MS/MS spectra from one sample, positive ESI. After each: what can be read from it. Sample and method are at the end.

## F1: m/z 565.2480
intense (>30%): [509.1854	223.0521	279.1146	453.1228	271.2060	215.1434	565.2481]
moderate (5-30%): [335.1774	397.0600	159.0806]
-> Tentative composition C29H43O7P2+. (p = 0.58). Retention time: 723 s.
Fragment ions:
- 159.0806 = C11H11O+
- 215.1434 = C15H19O+
- 223.0521 = C11H12O3P+
- 271.2060 = C19H27O+
- 279.1146 = C15H20O3P+
- 335.1774 = C19H28O3P+
- 397.0600 = C17H19O7P2+
- 453.1228 = C21H27O7P2+
- 509.1854 = C25H35O7P2+ loss of C4H8
- 565.2481 = precursor

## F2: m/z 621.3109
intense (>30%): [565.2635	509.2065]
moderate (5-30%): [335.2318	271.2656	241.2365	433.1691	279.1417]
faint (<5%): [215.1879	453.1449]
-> Composition C33H51O7P2+; not identified further. This scan alone may not settle the call. Retention time: 721 s.

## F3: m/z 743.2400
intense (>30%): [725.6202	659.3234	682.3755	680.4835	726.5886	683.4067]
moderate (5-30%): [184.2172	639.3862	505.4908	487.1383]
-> Tentative composition C33H43O19+. Some main peaks are unassigned, so the spectrum may be mixed. Retention time: 721 s.

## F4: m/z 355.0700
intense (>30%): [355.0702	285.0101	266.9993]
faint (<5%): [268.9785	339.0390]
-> Likely siloxane background ion. (p = 0.95). Retention time: 713 s.

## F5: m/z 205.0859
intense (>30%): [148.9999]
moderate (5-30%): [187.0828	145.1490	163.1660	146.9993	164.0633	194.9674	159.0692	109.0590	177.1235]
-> Tentative composition C12H13O3+. This scan alone may not settle the call. Some main peaks are unassigned, so the spectrum may be mixed. Retention time: 708 s.

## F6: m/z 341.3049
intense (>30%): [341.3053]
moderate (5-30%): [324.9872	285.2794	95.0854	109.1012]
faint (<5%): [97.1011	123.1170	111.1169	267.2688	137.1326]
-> Composition C21H41O3+; not identified further. Likely class: Glycerolipids. (p = 1.00). Retention time: 708 s.
Fragment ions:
- 95.0854 = C7H11+
- 97.1011 = C7H13+
- 109.1012 = C8H13+
- 111.1169 = C8H15+
- 123.1170 = C9H15+
- 137.1326 = C10H17+
- 267.2688 = C18H35O+ loss of C3H6O2
- 285.2794 = C18H37O2+ loss of C3H4O
- 341.3053 = precursor

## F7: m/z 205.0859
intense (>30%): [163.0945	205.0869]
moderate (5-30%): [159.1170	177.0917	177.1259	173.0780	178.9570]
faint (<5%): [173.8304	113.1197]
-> Composition C12H13O3+; not identified further. This scan alone may not settle the call. Retention time: 708 s.

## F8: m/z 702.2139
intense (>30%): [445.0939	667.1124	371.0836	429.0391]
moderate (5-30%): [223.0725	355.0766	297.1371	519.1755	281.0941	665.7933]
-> Likely siloxane background ion. This scan alone may not settle the call. (p = 0.93). Retention time: 720 s.

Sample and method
Species: Homo sapiens
Instrument: LTQ Velos ETD
Study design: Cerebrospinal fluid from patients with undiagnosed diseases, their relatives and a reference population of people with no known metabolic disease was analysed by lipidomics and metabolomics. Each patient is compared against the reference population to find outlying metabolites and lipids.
Sample metadata: clinical group: reference population, no known metabolic disease; material: cerebrospinal fluid; method: LC-MS/MS lipidomics, positive mode
Study: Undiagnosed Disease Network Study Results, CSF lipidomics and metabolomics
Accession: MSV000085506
